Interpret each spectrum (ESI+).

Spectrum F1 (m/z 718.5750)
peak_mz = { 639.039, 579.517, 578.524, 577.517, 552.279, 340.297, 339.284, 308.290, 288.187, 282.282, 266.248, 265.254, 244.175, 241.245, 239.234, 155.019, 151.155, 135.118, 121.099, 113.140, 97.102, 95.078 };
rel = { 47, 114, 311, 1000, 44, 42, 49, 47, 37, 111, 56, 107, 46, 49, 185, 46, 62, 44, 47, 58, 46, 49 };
assignment = ["", "C33H72O5P+", "", "", "", "", "", "", "", "C18H36NO+", "C17H32NO+", "C18H33O+", "", "", "", "", "", "C10H15+", "", "", "C7H13+", ""]
ID: Ion formula probably C40H81NO7P+. Observed at 6.3 min.

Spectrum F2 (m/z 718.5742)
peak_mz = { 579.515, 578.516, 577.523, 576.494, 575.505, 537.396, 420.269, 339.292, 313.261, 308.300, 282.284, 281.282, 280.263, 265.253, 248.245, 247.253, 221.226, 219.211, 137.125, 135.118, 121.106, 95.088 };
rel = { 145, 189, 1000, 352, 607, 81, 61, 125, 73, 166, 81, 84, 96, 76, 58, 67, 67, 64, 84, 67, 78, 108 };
assignment = ["C33H72O5P+", "C36H68NO4+", "C37H69O4+", "", "C37H67O4+", "C28H58O7P+", "", "", "", "", "", "C19H37O+", "C18H34NO+", "C18H33O+", "", "", "C16H29+", "C16H27+", "", "C10H15+", "", ""]
ID: Ion formula probably C40H81NO7P+. Observed at 8.6 min.

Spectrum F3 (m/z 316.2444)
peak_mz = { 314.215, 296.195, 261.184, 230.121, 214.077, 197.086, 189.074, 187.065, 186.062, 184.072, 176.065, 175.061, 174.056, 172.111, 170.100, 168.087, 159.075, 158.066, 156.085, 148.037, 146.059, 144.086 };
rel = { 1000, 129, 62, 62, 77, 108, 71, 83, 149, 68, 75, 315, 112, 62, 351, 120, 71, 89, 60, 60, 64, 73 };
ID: Probably not a sample metabolite as such: calcium adduct ion, CaC15H36N2O2+. A better scan would help confirm this. Observed at 5.3 min.

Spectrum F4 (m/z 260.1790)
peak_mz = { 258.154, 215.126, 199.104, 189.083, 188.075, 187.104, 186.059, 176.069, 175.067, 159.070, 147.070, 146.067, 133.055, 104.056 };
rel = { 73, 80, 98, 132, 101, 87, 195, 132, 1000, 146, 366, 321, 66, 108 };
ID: Probably not a sample metabolite as such: calcium adduct ion, CaC11H28N2O2+. Observed at 5.0 min.

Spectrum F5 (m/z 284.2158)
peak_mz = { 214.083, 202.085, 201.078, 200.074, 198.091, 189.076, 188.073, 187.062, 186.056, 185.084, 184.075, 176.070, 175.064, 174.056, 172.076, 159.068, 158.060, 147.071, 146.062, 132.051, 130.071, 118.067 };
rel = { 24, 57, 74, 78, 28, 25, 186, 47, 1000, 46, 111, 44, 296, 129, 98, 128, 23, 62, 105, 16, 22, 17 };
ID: Probably not a sample metabolite as such: calcium adduct ion, CaC14H32N2O+. Observed at 4.7 min.

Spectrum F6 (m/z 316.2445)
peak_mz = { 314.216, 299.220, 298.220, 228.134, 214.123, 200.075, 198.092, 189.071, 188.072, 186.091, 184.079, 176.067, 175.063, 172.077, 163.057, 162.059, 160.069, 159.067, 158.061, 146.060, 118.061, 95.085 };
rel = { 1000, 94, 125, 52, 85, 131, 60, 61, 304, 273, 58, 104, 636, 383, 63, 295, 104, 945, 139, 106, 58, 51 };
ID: Probably not a sample metabolite as such: calcium adduct ion, CaC15H36N2O2+. A better scan would help confirm this. Observed at 5.2 min.

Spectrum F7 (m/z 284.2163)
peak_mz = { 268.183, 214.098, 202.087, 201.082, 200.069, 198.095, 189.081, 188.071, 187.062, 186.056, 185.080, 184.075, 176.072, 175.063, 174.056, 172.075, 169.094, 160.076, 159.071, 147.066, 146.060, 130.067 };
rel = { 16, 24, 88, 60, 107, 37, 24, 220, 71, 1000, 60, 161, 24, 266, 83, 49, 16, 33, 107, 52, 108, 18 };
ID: Probably not a sample metabolite as such: calcium adduct ion, CaC14H32N2O+. Observed at 4.8 min.

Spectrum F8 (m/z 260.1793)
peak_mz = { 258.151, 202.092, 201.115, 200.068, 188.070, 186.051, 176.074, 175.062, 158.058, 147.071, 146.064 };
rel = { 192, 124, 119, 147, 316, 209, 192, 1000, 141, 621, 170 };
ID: Probably not a sample metabolite as such: calcium adduct ion, CaC11H28N2O2+. Observed at 5.2 min.

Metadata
Species: Pseudomonas aeruginosa
Acquired on: microTOF LC
Preparation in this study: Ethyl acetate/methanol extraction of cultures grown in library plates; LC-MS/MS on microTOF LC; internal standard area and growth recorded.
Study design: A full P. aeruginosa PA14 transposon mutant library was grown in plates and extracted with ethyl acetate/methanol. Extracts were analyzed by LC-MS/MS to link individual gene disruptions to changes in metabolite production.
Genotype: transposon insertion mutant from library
Strain: PA14
Extract: ethyl acetate/methanol
Dataset: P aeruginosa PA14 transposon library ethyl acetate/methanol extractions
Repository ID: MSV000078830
